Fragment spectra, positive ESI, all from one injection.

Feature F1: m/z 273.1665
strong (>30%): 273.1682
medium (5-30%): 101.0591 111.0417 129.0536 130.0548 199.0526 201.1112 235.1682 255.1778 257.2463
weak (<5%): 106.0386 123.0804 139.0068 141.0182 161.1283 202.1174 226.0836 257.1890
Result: Best ion formula, uncertain: C14H25O5+. This scan alone may not settle the call. (p = 0.75). tR 5.3 min.
Assigned peaks: 101.0591 C5H9O2+; 111.0417 C6H7O2+; 123.0804 C8H11O+; 129.0536 C6H9O3+; 141.0182 C6H5O4+; 201.1112 C10H17O4+ loss of C4H8O; 273.1682 precursor

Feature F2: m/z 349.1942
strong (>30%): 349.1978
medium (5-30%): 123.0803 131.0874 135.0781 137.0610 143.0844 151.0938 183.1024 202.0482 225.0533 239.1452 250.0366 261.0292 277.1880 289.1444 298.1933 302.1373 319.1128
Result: Best ion formula, uncertain: C18H30NaO5+. Another ion of the same compound would help confirm this. tR 4.0 min.

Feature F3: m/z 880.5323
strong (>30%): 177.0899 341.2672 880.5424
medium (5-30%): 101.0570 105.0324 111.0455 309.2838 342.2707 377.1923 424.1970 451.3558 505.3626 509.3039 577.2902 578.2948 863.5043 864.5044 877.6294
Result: Best ion formula, uncertain: C47H78NO14+. This scan alone may not settle the call. (p = 0.77). tR 8.6 min.
Assigned peaks: 105.0324 C7H5O+; 177.0899 C11H13O2+; 341.2672 C20H37O4+; 424.1970 C21H30NO8+; 505.3626 C34H49O3+; 509.3039 C28H45O8+; 578.2948 C30H44NO10+; 863.5043 C47H75O14+ loss of NH3; 864.5044 C46H74NO14+ loss of CH4; 880.5424 precursor

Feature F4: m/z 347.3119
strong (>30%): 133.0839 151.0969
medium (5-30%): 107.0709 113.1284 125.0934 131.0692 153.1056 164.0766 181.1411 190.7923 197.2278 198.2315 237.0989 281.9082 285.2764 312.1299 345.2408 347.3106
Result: Likely formula C20H42O4 ([M+H]+, ion C20H43O4+). This scan alone may not settle the call. (p = 0.76). tR 7.4 min.
Structure candidates for C20H42O4 [M+H]+, most likely first: 0.49 2-[2-(2-tetradecoxyethoxy)ethoxy]ethanol, CCCCCCCCCCCCCCOCCOCCOCCO; 0.51 other
Assigned peaks: 107.0709 C4H11O3+; 131.0692 C6H11O3+; 151.0969 C6H15O4+; 285.2764 C18H37O2+ loss of C2H6O2; 347.3106 precursor

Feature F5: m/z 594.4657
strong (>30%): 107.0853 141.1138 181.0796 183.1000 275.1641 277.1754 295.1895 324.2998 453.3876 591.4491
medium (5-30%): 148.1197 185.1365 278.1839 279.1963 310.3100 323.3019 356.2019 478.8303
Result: Best ion formula, uncertain: C35H64NO6+. This scan alone may not settle the call. (p = 0.62). tR 9.0 min.
Assigned peaks: 107.0853 C8H11+; 183.1000 C10H15O3+; 275.1641 C17H23O3+; 277.1754 C17H25O3+; 295.1895 C17H27O4+; 310.3100 C20H40NO+; 356.2019 C18H30NO6+; 453.3876 C28H53O4+

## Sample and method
Sample origin: Homo sapiens
Instrument: maXis
Preparation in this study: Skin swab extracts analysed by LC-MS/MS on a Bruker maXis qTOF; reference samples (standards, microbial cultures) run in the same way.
Run details: material: skin swab
Study: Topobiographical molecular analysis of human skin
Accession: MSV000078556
